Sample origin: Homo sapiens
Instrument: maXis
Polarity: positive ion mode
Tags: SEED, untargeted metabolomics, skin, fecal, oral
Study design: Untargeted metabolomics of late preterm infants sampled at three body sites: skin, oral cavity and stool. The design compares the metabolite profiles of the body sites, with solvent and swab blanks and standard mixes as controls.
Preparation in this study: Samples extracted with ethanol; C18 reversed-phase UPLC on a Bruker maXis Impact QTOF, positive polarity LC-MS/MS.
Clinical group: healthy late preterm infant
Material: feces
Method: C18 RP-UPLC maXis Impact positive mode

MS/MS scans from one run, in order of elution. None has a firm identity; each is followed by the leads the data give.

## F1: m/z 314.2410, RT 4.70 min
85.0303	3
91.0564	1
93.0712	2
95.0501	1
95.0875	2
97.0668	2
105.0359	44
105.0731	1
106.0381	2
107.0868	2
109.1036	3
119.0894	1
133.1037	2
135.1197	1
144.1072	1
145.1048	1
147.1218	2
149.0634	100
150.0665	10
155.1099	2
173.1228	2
The ion is C18H33O4+. What was isolated is the M+1 isotope of that ion.

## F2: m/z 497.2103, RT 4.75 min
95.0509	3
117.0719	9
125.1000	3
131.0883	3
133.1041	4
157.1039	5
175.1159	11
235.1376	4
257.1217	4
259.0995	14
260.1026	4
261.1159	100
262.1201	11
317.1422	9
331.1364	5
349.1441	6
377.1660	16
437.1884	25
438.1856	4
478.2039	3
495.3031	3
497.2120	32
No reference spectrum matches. Formula candidates: C27H33N2O5S+ (94% of fragment height). Precursor loses C2H4O2 to 437.1884.

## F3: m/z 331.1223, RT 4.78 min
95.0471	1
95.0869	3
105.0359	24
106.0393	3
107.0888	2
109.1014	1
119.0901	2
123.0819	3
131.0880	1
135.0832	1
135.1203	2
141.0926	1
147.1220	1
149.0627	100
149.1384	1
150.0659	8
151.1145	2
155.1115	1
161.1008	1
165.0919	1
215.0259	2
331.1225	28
Tentative composition C18H19O6+. This scan alone may not settle the call. Much of the strong signal is not assigned to this ion.

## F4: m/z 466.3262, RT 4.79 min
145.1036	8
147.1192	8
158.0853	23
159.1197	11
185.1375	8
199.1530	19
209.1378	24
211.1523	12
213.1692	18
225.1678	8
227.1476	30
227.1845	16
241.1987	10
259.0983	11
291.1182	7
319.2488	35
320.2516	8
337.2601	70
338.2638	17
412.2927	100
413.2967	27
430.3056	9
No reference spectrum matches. No confident formula. Precursor loses 3 H2O to 412.2927.

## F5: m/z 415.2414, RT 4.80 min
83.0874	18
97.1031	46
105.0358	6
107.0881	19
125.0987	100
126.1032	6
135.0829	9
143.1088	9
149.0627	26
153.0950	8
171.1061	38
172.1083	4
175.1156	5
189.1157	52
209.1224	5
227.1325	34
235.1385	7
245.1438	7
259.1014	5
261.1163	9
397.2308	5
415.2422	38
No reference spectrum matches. No confident formula. By mass alone: 143.1088 C8H15O2+, 97.1031 C7H13+, 83.0874 C6H11+.

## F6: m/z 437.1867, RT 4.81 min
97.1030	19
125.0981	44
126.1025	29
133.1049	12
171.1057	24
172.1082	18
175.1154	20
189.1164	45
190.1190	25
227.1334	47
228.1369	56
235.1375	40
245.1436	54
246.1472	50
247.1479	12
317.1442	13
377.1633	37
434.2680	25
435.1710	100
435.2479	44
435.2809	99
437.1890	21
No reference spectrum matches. No confident formula. Precursor loses C2H4O2 to 377.1633. By mass alone: 125.0981 C8H13O+, 97.1030 C7H13+.

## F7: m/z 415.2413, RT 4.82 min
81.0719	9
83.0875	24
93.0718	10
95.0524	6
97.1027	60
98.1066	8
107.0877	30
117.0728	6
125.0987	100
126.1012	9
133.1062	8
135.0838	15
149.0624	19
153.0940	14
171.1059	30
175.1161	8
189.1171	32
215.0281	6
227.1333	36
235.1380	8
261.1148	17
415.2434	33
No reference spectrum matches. No confident formula. By mass alone: 97.1027 C7H13+, 93.0718 C7H9+, 83.0875 C6H11+, 81.0719 C6H9+.

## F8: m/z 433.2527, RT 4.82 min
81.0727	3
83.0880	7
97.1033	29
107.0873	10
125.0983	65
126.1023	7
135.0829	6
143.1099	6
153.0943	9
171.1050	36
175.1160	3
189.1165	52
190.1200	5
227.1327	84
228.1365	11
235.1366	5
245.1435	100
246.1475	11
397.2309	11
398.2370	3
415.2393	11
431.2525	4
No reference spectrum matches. No confident formula. Precursor loses H2O to 415.2393, 2 H2O to 397.2309. By mass alone: 107.0873 C8H11+, 97.1033 C7H13+.

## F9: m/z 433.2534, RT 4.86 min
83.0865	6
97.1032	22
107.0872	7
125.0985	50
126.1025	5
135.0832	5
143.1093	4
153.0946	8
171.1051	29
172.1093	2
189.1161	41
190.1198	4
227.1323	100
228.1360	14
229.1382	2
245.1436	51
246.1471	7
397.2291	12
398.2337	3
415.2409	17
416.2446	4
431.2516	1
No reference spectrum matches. No confident formula. Precursor loses H2O to 415.2409, 2 H2O to 397.2291. By mass alone: 107.0872 C8H11+, 97.1032 C7H13+, 83.0865 C6H11+.

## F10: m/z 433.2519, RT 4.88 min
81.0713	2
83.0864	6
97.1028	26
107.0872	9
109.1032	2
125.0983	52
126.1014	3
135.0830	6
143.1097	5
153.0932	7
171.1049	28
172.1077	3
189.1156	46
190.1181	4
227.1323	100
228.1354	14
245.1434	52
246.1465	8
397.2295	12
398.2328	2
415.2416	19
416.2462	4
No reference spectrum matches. No confident formula. Precursor loses H2O to 415.2416, 2 H2O to 397.2295. By mass alone: 107.0872 C8H11+, 97.1028 C7H13+, 83.0864 C6H11+.

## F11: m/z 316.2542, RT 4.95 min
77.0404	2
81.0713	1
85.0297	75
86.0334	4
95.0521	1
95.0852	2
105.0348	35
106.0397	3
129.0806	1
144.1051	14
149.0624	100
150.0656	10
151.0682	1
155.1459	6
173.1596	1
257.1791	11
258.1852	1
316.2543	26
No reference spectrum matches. No confident formula. Precursor loses C3H9N to 257.1791. By mass alone: 85.0297 C4H5O2+.

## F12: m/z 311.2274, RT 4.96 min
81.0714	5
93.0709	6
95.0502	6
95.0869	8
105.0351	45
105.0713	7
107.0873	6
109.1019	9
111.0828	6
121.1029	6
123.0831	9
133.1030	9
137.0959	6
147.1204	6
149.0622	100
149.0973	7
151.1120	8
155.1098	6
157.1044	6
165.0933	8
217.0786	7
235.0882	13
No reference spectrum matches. No confident formula. By mass alone: 121.1029 C9H13+, 109.1019 C8H13+, 107.0873 C8H11+, 95.0869 C7H11+, 93.0709 C7H9+, 81.0714 C6H9+.

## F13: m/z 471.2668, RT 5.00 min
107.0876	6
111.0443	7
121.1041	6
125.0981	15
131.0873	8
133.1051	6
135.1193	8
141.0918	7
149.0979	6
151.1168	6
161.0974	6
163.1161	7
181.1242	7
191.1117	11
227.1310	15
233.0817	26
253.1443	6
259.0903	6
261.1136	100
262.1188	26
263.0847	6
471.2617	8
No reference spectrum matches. No confident formula. By mass alone: 125.0981 C8H13O+, 107.0876 C8H11+.

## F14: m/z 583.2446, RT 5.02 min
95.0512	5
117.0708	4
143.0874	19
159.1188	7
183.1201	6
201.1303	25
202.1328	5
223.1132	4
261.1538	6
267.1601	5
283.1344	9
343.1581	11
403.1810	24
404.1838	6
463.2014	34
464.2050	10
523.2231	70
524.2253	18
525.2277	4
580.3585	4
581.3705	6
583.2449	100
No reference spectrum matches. Formula candidates: C26H39N4O9S+ (93% of fragment height). Precursor loses C2H4O2 to 523.2231, C6H12O6 to 403.1810. By mass alone: 95.0512 C6H7O+.

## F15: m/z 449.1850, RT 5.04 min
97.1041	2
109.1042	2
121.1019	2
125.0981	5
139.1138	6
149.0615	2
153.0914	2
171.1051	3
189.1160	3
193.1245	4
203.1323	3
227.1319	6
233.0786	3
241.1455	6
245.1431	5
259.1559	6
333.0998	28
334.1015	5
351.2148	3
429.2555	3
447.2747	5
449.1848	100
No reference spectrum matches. No confident formula. By mass alone: 139.1138 C9H15O+, 125.0981 C8H13O+, 121.1019 C9H13+.

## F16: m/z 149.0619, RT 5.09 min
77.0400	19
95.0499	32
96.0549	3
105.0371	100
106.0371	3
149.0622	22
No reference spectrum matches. Formula candidates: C6H13O2S+ (86% of fragment height).

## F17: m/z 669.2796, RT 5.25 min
169.1039	9
185.1344	3	C14H17+
227.1454	20	C16H19O+
228.1509	5
287.1678	5	C18H23O3+
309.1498	4
336.2253	4
337.1078	45
338.1102	9
353.1034	37
353.1998	5	C19H29O6+
354.1059	10
369.1708	6	C20H26NaO5+
429.1912	8	C22H30NaO7+
489.2119	14	C24H34NaO9+ loss of C6H12O6
490.2161	3
549.2352	32
550.2385	8
609.2571	60
610.2615	20
611.2644	6
669.2789	100	C30H46NaO15+ (precursor)
Tentative composition C30H46NaO15+. Confidence 0.69.

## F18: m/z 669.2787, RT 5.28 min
95.0500	3	C6H7O+
143.0853	3
169.1026	10	C13H13+
227.1448	23	C16H19O+
228.1488	5
287.1670	6	C18H23O3+
309.1477	4
337.1074	7
353.1036	5
353.1981	3
369.1703	6	C20H26NaO5+
371.1775	2
429.1894	8	C22H30NaO7+
430.1938	2
489.2141	13	C24H34NaO9+ loss of C6H12O6
490.2194	3
549.2347	30
550.2374	8
609.2559	54
610.2607	19
611.2588	3
669.2792	100	C30H46NaO15+ (precursor)
Tentative composition C30H46NaO15+. Confidence 0.69.

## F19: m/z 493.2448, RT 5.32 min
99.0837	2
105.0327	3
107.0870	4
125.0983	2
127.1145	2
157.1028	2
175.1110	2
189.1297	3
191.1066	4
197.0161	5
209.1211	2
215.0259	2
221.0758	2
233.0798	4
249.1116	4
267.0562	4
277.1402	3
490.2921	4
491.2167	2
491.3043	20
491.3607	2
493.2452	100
Tentative composition C24H38NaO9+. This scan alone may not settle the call.

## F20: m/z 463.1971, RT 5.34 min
107.0873	1
119.0877	1
123.1158	1
125.0954	1
145.1044	1
147.1139	1
149.0596	2	C9H9O2+
163.1116	1	C11H15O+
165.1297	1	C11H17O+
191.1057	1
195.1199	1
233.0793	4
243.0963	1
261.1488	1
263.0791	1	C10H15O8+
271.1152	1
347.0502	1
347.1122	20	C16H20NaO7+ loss of C6H12O2
348.1121	4
461.1763	1
461.2922	5
463.1969	100	C22H32NaO9+ (precursor)
Tentative composition C22H32NaO9+. Confidence 0.62.

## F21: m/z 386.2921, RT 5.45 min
81.0687	11	C6H9+
83.0865	12	C6H11+
85.0295	7	C4H5O2+
95.0851	55	C7H11+
97.1009	10	C7H13+
109.1009	51	C8H13+
110.1025	3
111.0800	3	C7H11O+
121.1016	3	C9H13+
123.1160	10	C9H15+
144.1014	14	C7H14NO2+
145.0498	5	C6H9O4+
145.1040	3
147.1187	4	C11H15+
149.1366	3
163.1516	4
165.1646	23	C12H21+
183.1756	34	C12H23O+
215.0242	4
285.0634	5
327.2131	3
386.2928	100	C21H40NO5+ (precursor)
Ion C21H40NO5+, likely [M+H]+ of C21H39NO5; structure open. Confidence 0.84.

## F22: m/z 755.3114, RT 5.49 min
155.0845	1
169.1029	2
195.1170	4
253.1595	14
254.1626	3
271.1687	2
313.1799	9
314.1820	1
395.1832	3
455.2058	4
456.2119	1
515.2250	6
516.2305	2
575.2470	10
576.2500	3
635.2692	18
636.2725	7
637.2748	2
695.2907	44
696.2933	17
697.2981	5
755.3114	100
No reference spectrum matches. No confident formula. Precursor loses C2H4O2 to 695.2907, C6H12O6 to 575.2470.
